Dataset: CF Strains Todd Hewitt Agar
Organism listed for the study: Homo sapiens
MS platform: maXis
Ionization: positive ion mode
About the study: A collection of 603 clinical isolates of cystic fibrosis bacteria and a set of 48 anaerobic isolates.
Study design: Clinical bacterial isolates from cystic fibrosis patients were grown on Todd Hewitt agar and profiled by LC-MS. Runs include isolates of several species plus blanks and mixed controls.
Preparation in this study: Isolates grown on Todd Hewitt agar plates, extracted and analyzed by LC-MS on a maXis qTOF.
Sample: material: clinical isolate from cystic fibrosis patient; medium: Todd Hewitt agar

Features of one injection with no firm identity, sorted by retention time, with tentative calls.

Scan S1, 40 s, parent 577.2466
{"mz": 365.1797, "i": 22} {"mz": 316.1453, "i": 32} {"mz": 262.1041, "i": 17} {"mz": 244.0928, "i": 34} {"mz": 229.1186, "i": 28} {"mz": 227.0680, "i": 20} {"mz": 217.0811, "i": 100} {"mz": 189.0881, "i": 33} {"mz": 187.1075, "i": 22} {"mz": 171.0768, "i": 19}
C22H37N6O12+; most likely C22H36N6O12 as [M+H]+. No structure assigned.
Peak formulas, by exact mass: 171.0768 C7H11N2O3+; 187.1075 C8H15N2O3+; 189.0881 C8H9N6+; 244.0928 C9H14N3O5+

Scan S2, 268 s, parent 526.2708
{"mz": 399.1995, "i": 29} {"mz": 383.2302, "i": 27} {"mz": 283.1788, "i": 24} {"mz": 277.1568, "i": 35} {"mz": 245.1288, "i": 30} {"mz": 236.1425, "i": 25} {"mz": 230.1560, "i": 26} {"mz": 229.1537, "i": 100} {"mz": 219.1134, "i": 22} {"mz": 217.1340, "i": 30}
No confident match or formula.

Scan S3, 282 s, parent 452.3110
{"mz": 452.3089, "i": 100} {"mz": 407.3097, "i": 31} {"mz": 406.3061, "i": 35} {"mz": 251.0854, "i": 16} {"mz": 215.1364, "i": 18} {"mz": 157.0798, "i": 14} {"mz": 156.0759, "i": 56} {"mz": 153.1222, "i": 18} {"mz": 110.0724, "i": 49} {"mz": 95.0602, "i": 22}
Ion formula probably C24H42N3O5+.

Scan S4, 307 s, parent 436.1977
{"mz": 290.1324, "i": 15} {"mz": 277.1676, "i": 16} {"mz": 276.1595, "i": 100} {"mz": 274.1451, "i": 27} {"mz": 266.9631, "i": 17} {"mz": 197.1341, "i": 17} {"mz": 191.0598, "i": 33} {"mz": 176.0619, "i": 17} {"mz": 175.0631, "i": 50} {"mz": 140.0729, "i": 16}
Ion formula probably C22H30NO8+. This scan alone may not settle the call.
Peak formulas, by exact mass: 274.1451 C16H20NO3+ (loss of C6H10O5); 276.1595 C16H22NO3+ (loss of C6H8O5)

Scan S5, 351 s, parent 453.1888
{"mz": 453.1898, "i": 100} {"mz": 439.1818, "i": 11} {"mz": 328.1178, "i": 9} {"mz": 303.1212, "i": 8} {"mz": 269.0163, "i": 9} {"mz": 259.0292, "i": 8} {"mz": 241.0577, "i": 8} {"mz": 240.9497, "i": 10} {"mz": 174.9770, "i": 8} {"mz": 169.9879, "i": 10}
Ion formula probably C24H30NaO7+. Another ion of the same compound would help confirm this.

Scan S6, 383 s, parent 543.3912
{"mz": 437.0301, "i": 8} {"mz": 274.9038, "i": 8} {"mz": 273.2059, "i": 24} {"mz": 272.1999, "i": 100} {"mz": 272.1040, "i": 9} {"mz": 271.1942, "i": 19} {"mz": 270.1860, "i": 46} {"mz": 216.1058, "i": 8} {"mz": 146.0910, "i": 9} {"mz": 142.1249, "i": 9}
Ion formula probably C36H51N2O2+. This scan alone may not settle the call.
Peak formulas, by exact mass: 270.1860 C18H24NO+; 272.1040 C19H14NO+; 272.1999 C18H26NO+

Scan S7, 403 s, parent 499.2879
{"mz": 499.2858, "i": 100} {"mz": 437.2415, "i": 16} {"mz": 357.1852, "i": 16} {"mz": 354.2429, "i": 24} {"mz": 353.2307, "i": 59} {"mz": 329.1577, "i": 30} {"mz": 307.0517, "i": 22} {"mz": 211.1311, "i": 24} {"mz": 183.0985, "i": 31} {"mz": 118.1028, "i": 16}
Ion formula probably C24H44NaO9+.

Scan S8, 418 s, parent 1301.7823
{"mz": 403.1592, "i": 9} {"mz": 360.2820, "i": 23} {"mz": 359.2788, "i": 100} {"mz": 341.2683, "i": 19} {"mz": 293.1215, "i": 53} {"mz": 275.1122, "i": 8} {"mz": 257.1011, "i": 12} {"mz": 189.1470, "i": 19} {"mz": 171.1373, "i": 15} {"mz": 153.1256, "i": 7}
Ion formula probably C64H117O26+.
Peak formulas, by exact mass: 153.1256 C10H17O+; 171.1373 C10H19O2+; 189.1470 C10H21O3+; 257.1011 C12H17O6+; 275.1122 C12H19O7+; 293.1215 C12H21O8+; 341.2683 C20H37O4+; 359.2788 C20H39O5+; 403.1592 C18H27O10+

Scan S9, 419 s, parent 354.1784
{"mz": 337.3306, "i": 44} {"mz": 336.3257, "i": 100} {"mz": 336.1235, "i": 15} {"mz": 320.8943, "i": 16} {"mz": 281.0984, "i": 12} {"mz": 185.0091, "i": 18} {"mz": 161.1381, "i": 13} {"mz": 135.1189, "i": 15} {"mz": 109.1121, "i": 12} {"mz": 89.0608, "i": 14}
By mass alone: 161.1381 C6H17N4O+.

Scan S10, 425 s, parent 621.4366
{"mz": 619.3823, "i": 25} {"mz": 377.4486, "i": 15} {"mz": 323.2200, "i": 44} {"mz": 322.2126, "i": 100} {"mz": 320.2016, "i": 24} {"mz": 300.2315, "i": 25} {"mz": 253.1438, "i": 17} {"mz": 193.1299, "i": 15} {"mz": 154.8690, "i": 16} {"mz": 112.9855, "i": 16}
Ion formula probably C40H58N2NaO2+. Another ion of the same compound would help confirm this.
Peak formulas, by exact mass: 193.1299 C9H18N2NaO+; 300.2315 C20H30NO+; 320.2016 C22H26NO+; 322.2126 C20H29NNaO+

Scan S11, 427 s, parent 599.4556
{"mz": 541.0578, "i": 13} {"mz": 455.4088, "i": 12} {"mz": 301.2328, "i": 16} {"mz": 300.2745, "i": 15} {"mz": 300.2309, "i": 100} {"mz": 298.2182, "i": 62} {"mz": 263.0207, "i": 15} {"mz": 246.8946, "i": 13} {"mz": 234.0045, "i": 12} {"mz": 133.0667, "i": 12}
Ion formula probably C40H59N2O2+. This scan alone may not settle the call.

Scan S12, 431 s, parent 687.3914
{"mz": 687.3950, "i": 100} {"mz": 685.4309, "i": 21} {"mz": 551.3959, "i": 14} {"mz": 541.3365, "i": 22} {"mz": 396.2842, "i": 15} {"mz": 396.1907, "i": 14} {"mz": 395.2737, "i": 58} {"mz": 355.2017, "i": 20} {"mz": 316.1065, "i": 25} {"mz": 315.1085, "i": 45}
Ion formula probably C33H60NaO13+.
Peak formulas, by exact mass: 315.1085 C14H19O8+; 395.2737 C21H40NaO5+; 551.3959 C32H55O7+ (loss of CH5NaO6); 687.3950 precursor

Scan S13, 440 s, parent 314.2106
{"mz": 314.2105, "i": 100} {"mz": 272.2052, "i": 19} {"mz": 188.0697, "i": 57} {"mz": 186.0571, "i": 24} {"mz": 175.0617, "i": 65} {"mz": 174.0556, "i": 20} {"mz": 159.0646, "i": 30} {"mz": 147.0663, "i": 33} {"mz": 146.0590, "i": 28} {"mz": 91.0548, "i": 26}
C20H28NO2+; most likely C20H27NO2 as [M+H]+. No structure assigned.

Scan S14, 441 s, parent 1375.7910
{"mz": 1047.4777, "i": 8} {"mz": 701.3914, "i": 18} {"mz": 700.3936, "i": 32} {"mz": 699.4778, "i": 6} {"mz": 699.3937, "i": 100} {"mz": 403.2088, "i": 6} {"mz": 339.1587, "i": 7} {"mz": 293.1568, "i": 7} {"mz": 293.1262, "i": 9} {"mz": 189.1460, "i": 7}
Ion formula C68H120NaO26+; adduct and structure open. Another ion of the same compound would help confirm this. Some main peaks are unassigned, so the spectrum may be mixed.

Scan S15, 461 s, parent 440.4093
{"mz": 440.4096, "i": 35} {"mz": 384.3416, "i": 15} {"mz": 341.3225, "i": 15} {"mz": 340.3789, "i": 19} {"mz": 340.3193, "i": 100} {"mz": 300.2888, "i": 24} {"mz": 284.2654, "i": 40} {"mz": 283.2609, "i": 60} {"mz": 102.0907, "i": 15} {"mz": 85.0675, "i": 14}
Ion formula probably C27H54NO3+.
Peak formulas, by exact mass: 102.0907 C5H12NO+; 283.2609 C18H35O2+ (loss of C9H19NO); 300.2888 C18H38NO2+ (loss of C9H16O); 340.3193 C21H42NO2+ (loss of C6H12O); 440.4096 precursor

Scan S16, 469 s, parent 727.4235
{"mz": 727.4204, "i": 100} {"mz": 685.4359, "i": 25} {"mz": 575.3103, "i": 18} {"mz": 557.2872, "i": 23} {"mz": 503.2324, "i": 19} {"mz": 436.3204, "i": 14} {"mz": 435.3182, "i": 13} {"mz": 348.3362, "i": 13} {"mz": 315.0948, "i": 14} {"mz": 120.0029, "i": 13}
Ion formula probably C36H64NaO13+. This scan alone may not settle the call.

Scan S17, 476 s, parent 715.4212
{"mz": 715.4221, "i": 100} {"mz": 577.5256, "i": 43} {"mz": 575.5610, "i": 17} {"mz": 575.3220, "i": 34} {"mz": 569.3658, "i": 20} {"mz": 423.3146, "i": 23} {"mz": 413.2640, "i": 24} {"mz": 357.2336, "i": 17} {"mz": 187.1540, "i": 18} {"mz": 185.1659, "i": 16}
Mass differences fit C6H10O4 to 569.3658.

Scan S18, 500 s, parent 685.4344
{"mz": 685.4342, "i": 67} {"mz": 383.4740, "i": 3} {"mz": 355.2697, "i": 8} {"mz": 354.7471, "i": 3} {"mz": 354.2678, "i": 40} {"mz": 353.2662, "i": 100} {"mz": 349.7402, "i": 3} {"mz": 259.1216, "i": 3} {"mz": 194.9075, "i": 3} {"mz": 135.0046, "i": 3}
Ion formula C42H63NaO4P+; adduct and structure open. Another ion of the same compound would help confirm this.

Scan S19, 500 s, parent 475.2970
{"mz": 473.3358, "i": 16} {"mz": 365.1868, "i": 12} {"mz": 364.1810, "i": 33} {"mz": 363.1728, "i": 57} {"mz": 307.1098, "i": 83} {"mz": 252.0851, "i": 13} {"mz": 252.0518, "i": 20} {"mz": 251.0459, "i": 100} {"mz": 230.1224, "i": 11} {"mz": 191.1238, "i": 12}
Ion formula probably C28H44O4P+. Likely class: Organic phosphoric acids and derivatives.
Peak formulas, by exact mass: 251.0459 C12H12O4P+; 307.1098 C16H20O4P+ (loss of C12H24); 363.1728 C20H28O4P+ (loss of C8H16)
Ranked candidates for C28H43O4P [M+H]+: bis(4-tert-butylphenyl) 2-ethylhexyl phosphate, CCCCC(CC)COP(=O)(Oc1ccc(C(C)(C)C)cc1)Oc1ccc(C(C)(C)C)cc1, p=0.20; CC(C)(C)CC(C)(C)c1ccc(OP(=O)(O)Oc2ccc(C(C)(C)CC(C)(C)C)cc2)cc1, p=0.16; bis(2,4-ditert-butylphenyl) hydrogen phosphate, CC(C)(C)c1ccc(OP(=O)(O)Oc2ccc(C(C)(C)C)cc2C(C)(C)C)c(C(C)(C)C)c1, p=0.07; bis(4-octylphenyl) hydrogen phosphate, CCCCCCCCc1ccc(OP(=O)(O)Oc2ccc(CCCCCCCC)cc2)cc1, p=0.03; other, p=0.54

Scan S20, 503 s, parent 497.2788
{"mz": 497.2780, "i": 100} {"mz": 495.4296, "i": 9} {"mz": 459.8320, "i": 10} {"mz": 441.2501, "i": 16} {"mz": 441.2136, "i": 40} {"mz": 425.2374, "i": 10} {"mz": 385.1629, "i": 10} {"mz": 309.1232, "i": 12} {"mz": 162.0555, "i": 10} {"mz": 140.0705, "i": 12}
Ion formula probably C28H43NaO4P+. Another ion of the same compound would help confirm this.

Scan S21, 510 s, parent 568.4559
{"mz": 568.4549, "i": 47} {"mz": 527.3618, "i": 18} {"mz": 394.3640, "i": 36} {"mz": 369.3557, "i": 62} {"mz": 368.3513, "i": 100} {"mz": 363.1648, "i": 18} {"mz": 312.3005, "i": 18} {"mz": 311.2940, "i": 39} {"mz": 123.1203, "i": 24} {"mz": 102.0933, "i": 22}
Ion formula probably C33H62NO6+. This scan alone may not settle the call.

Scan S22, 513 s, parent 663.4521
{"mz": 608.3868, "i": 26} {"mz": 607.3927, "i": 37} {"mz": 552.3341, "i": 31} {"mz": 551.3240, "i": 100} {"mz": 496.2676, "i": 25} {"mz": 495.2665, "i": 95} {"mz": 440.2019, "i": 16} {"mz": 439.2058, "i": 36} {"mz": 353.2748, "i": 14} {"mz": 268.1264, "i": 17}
Tentatively Tris(2,4-di-tert-butylphenyl)phosphate, CC(C)(C)c1ccc(OP(=O)(Oc2ccc(C(C)(C)C)cc2C(C)(C)C)Oc2ccc(C(C)(C)C)cc2C(C)(C)C)c(C(C)(C)C)c1 or a related isomer (C42H63O4P, [M+H]+). Likely class: Organic phosphoric acids and derivatives.
Peak formulas, by exact mass: 495.2665 C30H40O4P+ (loss of C12H24); 551.3240 C34H48O4P+ (loss of C8H16); 607.3927 C38H56O4P+ (loss of C4H8)
Ranked candidates for C42H63O4P [M+H]+: Tris(2,4-di-tert-butylphenyl)phosphate, CC(C)(C)c1ccc(OP(=O)(Oc2ccc(C(C)(C)C)cc2C(C)(C)C)Oc2ccc(C(C)(C)C)cc2C(C)(C)C)c(C(C)(C)C)c1, p=0.43; tris(2,6-ditert-butylphenyl) phosphate, CC(C)(C)c1cccc(C(C)(C)C)c1OP(=O)(Oc1c(C(C)(C)C)cccc1C(C)(C)C)Oc1c(C(C)(C)C)cccc1C(C)(C)C, p=0.05; tris(2,5-ditert-butylphenyl) phosphate, CC(C)(C)c1ccc(C(C)(C)C)c(OP(=O)(Oc2cc(C(C)(C)C)ccc2C(C)(C)C)Oc2cc(C(C)(C)C)ccc2C(C)(C)C)c1, p=0.03; other, p=0.49

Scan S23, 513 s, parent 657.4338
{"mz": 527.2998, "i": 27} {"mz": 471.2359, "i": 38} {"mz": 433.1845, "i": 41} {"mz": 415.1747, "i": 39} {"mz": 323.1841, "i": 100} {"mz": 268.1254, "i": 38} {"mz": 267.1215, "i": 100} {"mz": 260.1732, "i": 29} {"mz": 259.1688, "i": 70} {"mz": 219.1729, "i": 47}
[M+H]+ of C39H60O8; best candidate, uncertain: CC(C)(C)c1cc(CCC(=O)OCC(CO)(CO)COC(=O)CCc2cc(C(C)(C)C)c(O)c(C(C)(C)C)c2)cc(C(C)(C)C)c1O.
Peak formulas, by exact mass: 219.1729 C15H23O+; 259.1688 C17H23O2+; 267.1215 C14H19O5+; 323.1841 C18H27O5+; 415.1747 C23H27O7+; 433.1845 C23H29O8+; 471.2359 C27H35O7+ (loss of C12H26O); 527.2998 C31H43O7+ (loss of C8H18O)
Ranked candidates for C39H60O8 [M+H]+: CC(C)(C)c1cc(CCC(=O)OCC(CO)(CO)COC(=O)CCc2cc(C(C)(C)C)c(O)c(C(C)(C)C)c2)cc(C(C)(C)C)c1O, p=0.70; other, p=0.30

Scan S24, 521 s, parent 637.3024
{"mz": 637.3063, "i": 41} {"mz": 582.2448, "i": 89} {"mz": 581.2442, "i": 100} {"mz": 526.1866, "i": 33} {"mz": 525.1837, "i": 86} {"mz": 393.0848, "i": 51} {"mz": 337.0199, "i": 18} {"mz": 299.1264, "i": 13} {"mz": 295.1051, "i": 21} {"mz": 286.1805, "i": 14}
Ion formula probably C23H46N6NaO13+. This scan alone may not settle the call.
Peak formulas, by exact mass: 286.1805 C18H24NO2+; 637.3063 precursor

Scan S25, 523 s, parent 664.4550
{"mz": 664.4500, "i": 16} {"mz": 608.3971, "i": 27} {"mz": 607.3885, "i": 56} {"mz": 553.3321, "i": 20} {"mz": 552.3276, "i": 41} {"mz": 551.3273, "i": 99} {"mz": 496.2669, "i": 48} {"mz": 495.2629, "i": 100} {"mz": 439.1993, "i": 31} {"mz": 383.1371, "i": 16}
Ion formula probably C42H64O4P+. The selected precursor is its M+1 isotope peak.

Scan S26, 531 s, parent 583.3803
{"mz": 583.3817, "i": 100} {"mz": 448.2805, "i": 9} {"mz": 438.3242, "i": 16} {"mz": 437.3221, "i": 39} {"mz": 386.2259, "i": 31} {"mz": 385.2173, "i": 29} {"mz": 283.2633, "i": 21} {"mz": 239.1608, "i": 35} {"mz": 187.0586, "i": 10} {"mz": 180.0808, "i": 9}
Mass differences fit C6H10O4 to 437.3221.

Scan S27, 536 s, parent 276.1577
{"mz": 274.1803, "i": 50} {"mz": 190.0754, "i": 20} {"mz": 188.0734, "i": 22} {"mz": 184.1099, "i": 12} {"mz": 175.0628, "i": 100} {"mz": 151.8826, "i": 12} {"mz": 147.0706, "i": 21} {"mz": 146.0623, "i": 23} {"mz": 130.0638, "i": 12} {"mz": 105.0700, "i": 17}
Ion formula probably C16H22NO3+.
Peak formulas, by exact mass: 105.0700 C8H9+ (loss of C8H13NO3); 130.0638 C9H8N+ (loss of C7H14O3)

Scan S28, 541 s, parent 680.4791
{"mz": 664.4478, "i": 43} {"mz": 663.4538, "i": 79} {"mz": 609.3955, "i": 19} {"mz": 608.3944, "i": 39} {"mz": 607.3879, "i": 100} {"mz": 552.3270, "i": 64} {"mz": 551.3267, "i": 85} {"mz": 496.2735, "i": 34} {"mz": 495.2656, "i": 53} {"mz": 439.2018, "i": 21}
Ion formula probably C42H67NO4P+. Likely class: Organic phosphoric acids and derivatives.
Peak formulas, by exact mass: 439.2018 C26H32O4P+; 495.2656 C30H40O4P+ (loss of C12H27N); 551.3267 C34H48O4P+ (loss of C8H19N); 607.3879 C38H56O4P+ (loss of C4H11N); 663.4538 C42H64O4P+ (loss of NH3); 664.4478 C41H63NO4P+ (loss of CH4)

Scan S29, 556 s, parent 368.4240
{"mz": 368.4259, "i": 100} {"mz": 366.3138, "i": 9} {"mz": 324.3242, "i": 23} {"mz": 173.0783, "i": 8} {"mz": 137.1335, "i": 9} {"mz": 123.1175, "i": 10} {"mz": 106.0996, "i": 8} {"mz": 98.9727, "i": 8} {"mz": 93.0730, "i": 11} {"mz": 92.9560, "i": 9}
Ion formula probably C25H54N+. This scan alone may not settle the call.

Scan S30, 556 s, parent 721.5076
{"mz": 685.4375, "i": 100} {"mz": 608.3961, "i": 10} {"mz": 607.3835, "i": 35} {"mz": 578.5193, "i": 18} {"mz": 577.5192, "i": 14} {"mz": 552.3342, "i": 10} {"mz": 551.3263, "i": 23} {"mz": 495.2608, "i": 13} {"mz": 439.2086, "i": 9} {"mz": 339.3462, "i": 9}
Ion formula probably C44H70N2O4P+. Another ion of the same compound would help confirm this.

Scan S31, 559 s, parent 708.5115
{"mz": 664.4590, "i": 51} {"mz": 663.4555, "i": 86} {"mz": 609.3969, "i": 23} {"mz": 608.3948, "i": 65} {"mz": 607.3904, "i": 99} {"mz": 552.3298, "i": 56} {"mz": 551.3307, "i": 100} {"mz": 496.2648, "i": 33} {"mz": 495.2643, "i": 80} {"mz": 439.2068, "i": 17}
Mass differences fit C2H7N to 663.4555.

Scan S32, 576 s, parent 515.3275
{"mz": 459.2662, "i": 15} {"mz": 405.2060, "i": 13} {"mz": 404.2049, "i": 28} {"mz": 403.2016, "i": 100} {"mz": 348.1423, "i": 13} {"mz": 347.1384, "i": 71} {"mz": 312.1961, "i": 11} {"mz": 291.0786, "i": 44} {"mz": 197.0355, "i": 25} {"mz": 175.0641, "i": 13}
C31H48O4P+; most likely C31H47O4P as [M+H]+. No structure assigned.
Peak formulas, by exact mass: 197.0355 C9H10O3P+; 291.0786 C15H16O4P+; 347.1384 C19H24O4P+ (loss of C12H24); 403.2016 C23H32O4P+ (loss of C8H16); 459.2662 C27H40O4P+ (loss of C4H8)
Ranked candidates for C31H47O4P [M+H]+: CC(=O)CP(=O)(Oc1ccc(C(C)(C)C)cc1C(C)(C)C)Oc1ccc(C(C)(C)C)cc1C(C)(C)C (in silico), p=0.06; CC(C)(C)c1cc2c(c(C(C)(C)C)c1)OP(=O)(O)Oc1c(cc(C(C)(C)C)cc1C(C)(C)C)CCC2, p=0.06; other, p=0.88

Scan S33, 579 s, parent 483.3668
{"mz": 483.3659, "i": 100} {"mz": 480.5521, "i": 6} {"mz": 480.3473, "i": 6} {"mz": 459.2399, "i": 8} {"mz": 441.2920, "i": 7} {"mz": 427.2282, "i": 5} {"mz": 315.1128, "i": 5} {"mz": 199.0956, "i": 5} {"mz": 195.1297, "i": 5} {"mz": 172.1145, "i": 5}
Ion formula probably C26H52NaO6+. Another ion of the same compound would help confirm this.

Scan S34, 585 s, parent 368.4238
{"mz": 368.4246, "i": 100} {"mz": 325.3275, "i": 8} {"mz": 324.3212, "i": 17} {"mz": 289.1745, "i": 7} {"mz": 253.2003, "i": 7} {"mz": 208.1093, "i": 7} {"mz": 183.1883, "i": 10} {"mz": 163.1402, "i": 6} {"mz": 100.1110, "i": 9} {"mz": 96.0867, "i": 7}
Ion formula probably C25H54N+. This scan alone may not settle the call.
